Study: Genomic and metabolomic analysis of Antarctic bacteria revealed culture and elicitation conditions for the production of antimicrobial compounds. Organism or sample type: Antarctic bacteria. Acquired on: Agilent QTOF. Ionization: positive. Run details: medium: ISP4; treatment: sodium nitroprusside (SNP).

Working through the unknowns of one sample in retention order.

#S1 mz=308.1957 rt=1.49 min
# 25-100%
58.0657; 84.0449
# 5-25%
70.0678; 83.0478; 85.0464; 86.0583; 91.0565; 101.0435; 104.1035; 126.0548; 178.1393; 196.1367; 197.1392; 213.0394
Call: Best ion formula, uncertain: C16H26N3O3+.
Fragment ions: 58.0657 C3H8N+ | 84.0449 C4H6NO+ | 86.0583 C4H8NO+ | 126.0548 C6H8NO2+

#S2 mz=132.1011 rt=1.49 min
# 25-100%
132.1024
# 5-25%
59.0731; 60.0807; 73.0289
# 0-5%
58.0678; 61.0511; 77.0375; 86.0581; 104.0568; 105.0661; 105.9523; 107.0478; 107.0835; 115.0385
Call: Likely Beta-alanine betaine, C[N+](C)(C)CCC(=O)[O-] or a close isomer (C6H13NO2, [M+H]+). A better scan would help confirm this.
Fragment ions: 60.0807 C3H10N+ protonated trimethylamine | 73.0289 C3H5O2+ (C3H9N lost) | 132.1024 C6H14NO2+ precursor
Ranked candidates for C6H13NO2 [M+H]+: 72% Beta-alanine betaine, C[N+](C)(C)CCC(=O)[O-] | 28% something else

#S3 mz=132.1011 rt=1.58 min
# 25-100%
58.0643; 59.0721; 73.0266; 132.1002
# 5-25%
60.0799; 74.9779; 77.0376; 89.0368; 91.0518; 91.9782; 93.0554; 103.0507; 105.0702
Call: C6H14NO2+; most likely C6H13NO2 as [M+H]+. No structure assigned.
Fragment ions: 58.0643 C3H8N+ (C3H6O2 lost) | 60.0799 C3H10N+ (C3H4O2 lost) | 73.0266 C3H5O2+ (C3H9N lost) | 132.1002 C6H14NO2+ precursor
Ranked candidates for C6H13NO2 [M+H]+: 54% Beta-alanine betaine, C[N+](C)(C)CCC(=O)[O-] | 46% something else

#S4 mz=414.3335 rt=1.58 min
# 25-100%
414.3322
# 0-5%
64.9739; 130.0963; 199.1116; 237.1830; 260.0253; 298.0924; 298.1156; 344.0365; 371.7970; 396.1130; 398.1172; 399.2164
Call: Best ion formula, uncertain: C27H44NO2+. A better scan would help confirm this.

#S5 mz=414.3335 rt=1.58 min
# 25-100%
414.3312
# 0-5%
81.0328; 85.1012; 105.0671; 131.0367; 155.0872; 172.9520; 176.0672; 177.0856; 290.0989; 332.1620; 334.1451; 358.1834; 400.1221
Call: Composition C27H44NO2+; not identified further. A better scan would help confirm this.

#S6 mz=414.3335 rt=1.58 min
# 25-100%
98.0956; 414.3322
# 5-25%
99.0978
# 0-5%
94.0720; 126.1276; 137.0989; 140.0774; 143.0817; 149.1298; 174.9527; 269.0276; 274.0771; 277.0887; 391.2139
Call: Best ion formula, uncertain: C27H44NO2+.
Fragment ions: 98.0956 C6H12N+ | 126.1276 C8H16N+ | 414.3322 C27H44NO2+ precursor
Ranked candidates for C27H43NO2 [M+H]+: 21% Veralkamine, CC1CCC(C(C)C2(C)C3=CCC4C(CC=C5CC(O)CCC54C)C3CC2O)NC1 | 5% Petiline, CC1CCC(C(C)C2CCC3C4CC(=O)C5CC(O)CCC5(C)C4CCC23C)=NC1 | 74% something else

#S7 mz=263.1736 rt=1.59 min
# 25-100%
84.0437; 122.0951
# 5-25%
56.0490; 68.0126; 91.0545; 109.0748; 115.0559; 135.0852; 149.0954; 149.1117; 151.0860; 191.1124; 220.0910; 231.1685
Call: Candidate ion formulas, none certain: C15H23N2O2+ (score 0.27, explains 52%). Small ions: 91.0545 C7H7+, 68.0126 C3H2NO+, 56.0490 C3H6N+.

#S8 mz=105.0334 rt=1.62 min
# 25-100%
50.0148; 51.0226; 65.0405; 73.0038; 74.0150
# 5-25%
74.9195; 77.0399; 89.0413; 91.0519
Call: Best ion formula, uncertain: C7H5O+. A better scan would help confirm this.
Fragment ions: 51.0226 C4H3+ (C3H2O lost) | 77.0399 C6H5+ (CO lost)

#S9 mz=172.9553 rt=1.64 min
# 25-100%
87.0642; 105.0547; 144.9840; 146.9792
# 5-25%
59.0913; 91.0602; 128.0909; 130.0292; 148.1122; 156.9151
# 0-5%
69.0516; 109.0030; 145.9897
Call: Likely inorganic or metal-containing ion. A better scan would help confirm this.

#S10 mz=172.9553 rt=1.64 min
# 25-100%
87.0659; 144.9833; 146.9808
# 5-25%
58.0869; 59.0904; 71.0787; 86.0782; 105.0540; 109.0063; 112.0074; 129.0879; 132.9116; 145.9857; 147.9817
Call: Likely inorganic or metal-containing ion.

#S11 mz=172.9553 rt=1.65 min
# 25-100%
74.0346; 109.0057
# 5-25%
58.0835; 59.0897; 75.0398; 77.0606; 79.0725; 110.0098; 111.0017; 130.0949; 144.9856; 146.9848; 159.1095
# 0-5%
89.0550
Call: Likely inorganic or metal-containing ion. A better scan would help confirm this.

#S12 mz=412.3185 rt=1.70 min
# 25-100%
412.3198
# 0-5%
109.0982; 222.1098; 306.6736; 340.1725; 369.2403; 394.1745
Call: Composition C27H42NO2+; not identified further. A better scan would help confirm this.

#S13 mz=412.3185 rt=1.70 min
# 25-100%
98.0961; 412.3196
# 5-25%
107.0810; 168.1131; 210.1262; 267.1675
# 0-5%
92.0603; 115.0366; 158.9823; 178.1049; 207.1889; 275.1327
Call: Composition C27H42NO2+; not identified further. A better scan would help confirm this.
Fragment ions: 98.0961 C6H12N+ | 210.1262 C15H16N+ | 412.3196 C27H42NO2+ precursor

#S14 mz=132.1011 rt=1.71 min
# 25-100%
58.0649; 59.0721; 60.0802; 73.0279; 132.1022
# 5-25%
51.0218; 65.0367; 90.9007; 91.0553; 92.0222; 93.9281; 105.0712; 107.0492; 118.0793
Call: C6H14NO2+; most likely C6H13NO2 as [M+H]+. No structure assigned.
Fragment ions: 51.0218 C4H3+ (C2H11NO2 lost) | 58.0649 C3H8N+ (C3H6O2 lost) | 60.0802 C3H10N+ (C3H4O2 lost) | 65.0367 C5H5+ (CH9NO2 lost) | 73.0279 C3H5O2+ (C3H9N lost) | 132.1022 C6H14NO2+ precursor
Ranked candidates for C6H13NO2 [M+H]+: 54% Beta-alanine betaine, C[N+](C)(C)CCC(=O)[O-] | 46% something else

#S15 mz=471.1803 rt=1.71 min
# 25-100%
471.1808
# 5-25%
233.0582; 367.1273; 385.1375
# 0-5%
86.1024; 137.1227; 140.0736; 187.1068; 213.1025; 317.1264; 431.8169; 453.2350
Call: Composition C20H32NaO11+; not identified further. A better scan would help confirm this.

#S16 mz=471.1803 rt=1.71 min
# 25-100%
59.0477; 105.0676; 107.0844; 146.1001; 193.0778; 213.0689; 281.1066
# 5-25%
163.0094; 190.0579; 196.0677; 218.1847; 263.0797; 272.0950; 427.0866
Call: [M+Na]+ of C20H32O11, probably CC(O)CC(=O)OC(C)CC(=O)OC(C)CC(=O)OC(C)CC(=O)OC(C)CC(=O)O. A better scan would help confirm this.
Fragment ions: 59.0477 C3H7O+
Ranked candidates for C20H32O11 [M+Na]+: 73% CC(O)CC(=O)OC(C)CC(=O)OC(C)CC(=O)OC(C)CC(=O)OC(C)CC(=O)O | 27% something else

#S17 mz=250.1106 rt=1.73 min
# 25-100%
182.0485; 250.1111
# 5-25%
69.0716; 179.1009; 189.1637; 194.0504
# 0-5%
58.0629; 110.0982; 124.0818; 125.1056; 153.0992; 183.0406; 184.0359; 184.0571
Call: C11H16N5S+; most likely C11H15N5S as [M+H]+. No structure assigned. Class: Imidazopyrimidines. A better scan would help confirm this.
Fragment ions: 125.1056 C7H13N2+ | 182.0485 C6H8N5S+ (C5H8 lost) | 194.0504 C7H8N5S+ (C4H8 lost) | 250.1111 C11H16N5S+ precursor
Ranked candidates for C11H15N5S [M+H]+: 22% N-(3-methylbut-2-enyl)-2-methylsulfanyl-7H-purin-6-amine, CSc1nc(NCC=C(C)C)c2[nH]cnc2n1 | 78% something else

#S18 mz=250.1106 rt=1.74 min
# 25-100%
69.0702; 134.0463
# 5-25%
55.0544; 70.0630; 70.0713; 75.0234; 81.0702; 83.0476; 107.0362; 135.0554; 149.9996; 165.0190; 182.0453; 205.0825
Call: Best ion formula, uncertain: C11H16N5S+.
Fragment ions: 55.0544 C4H7+ | 69.0702 C5H9+ | 81.0702 C6H9+ | 107.0362 C4H3N4+ | 134.0463 C5H4N5+
Ranked candidates for C11H15N5S [M+H]+: 30% N-(3-methylbut-2-enyl)-2-methylsulfanyl-7H-purin-6-amine, CSc1nc(NCC=C(C)C)c2[nH]cnc2n1 | 4% 2-methylsulfanyl-N-pent-1-enyl-7H-purin-6-amine, CCCC=CNc1nc(SC)nc2nc[nH]c12 | 66% something else

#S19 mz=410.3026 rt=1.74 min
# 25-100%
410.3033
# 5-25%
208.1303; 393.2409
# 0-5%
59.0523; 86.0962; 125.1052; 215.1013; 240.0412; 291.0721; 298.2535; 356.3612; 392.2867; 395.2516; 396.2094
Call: Composition C27H40NO2+; not identified further. A better scan would help confirm this.

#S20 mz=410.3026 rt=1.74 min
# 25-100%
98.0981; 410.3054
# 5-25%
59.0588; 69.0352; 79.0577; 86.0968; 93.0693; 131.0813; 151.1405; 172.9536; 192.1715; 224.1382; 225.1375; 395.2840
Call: Composition C27H40NO2+; not identified further. A better scan would help confirm this. Some main peaks are unassigned, so the spectrum may be mixed.

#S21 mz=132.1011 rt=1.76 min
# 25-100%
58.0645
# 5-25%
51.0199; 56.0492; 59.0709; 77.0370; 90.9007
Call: Composition C6H14NO2+; not identified further. A better scan would help confirm this.
Fragment ions: 56.0492 C3H6N+ (C3H8O2 lost) | 58.0645 C3H8N+ (C3H6O2 lost)
Ranked candidates: 26% Alanine betaine, CC(C(=O)[O-])[N+](C)(C)C as [M+H]+ | 5% (2-methoxy-2-oxoethyl)-trimethylazanium, COC(=O)C[N+](C)(C)C as [M]+ | 4% Beta-alanine betaine, C[N+](C)(C)CCC(=O)[O-] as [M+H]+ | 3% (3-hydroxy-2-oxopropyl)-trimethylazanium, C[N+](C)(C)CC(=O)CO as [M]+ | 62% something else

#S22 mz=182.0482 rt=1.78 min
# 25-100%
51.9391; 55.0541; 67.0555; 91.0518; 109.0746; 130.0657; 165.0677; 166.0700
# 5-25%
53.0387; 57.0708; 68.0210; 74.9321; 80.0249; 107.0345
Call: Best ion formula, uncertain: C6H8N5S+. A better scan would help confirm this. Some main peaks are unassigned, so the spectrum may be mixed.

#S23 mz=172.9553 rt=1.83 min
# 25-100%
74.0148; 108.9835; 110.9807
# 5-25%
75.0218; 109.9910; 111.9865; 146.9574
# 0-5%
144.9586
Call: Best ion formula, uncertain: C7H3Cl2O+.
Fragment ions: 144.9586 C6H3Cl2+ (CO lost)
Ranked candidates for C7H4Cl2O2 [M+H-H2O]+: 27% 2,6-dichlorobenzoic acid, O=C(O)c1c(Cl)cccc1Cl | 73% something else

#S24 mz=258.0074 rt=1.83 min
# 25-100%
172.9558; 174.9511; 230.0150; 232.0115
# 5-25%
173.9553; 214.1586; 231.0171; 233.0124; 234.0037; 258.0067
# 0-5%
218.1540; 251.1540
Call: Best ion formula, uncertain: C11H10Cl2NO2+.
Fragment ions: 172.9558 C7H3Cl2O+ (C4H7NO lost) | 230.0150 C10H10Cl2NO+ (CO lost) | 258.0067 C11H10Cl2NO2+ precursor
Ranked candidates for C11H11Cl2NO3 [M+H-H2O]+: 8% 2-[(3,5-dichlorobenzoyl)amino]-2-methylpropanoic acid, CC(C)(NC(=O)c1cc(Cl)cc(Cl)c1)C(=O)O | 5% 2-[(2,5-dichlorobenzoyl)amino]-2-methylpropanoic acid, CC(C)(NC(=O)c1cc(Cl)ccc1Cl)C(=O)O | 4% 2-[(2,3-dichlorobenzoyl)amino]-2-methylpropanoic acid, CC(C)(NC(=O)c1cccc(Cl)c1Cl)C(=O)O | 4% 2-[(2,6-dichlorobenzoyl)amino]-2-methylpropanoic acid, CC(C)(NC(=O)c1c(Cl)cccc1Cl)C(=O)O | 79% something else

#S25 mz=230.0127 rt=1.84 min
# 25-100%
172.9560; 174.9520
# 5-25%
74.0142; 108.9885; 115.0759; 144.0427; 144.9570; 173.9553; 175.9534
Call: Best ion formula, uncertain: C10H10Cl2NO+. Class: Benzene and substituted derivatives.
Fragment ions: 172.9560 C7H3Cl2O+ (C3H7N lost)

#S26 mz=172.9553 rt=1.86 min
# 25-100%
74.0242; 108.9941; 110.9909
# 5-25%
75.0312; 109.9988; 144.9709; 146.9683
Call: Best ion formula, uncertain: C7H3Cl2O+. A better scan would help confirm this. Some main peaks are unassigned, so the spectrum may be mixed.

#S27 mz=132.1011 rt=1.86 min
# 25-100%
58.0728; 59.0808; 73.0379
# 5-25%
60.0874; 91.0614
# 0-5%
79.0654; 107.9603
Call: Composition C6H14NO2+; not identified further. Some main peaks are unassigned, so the spectrum may be mixed.

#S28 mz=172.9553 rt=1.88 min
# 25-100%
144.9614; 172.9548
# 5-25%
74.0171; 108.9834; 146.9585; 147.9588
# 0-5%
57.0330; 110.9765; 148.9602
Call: Best ion formula, uncertain: C7H3Cl2O+. Possibly formed in the source.

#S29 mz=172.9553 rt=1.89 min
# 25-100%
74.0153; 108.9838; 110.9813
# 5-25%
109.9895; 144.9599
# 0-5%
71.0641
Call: Best ion formula, uncertain: C7H3Cl2O+.
Fragment ions: 144.9599 C6H3Cl2+ (CO lost)
Ranked candidates for C7H4Cl2O2 [M+H-H2O]+: 27% 2,6-dichlorobenzoic acid, O=C(O)c1c(Cl)cccc1Cl | 73% something else
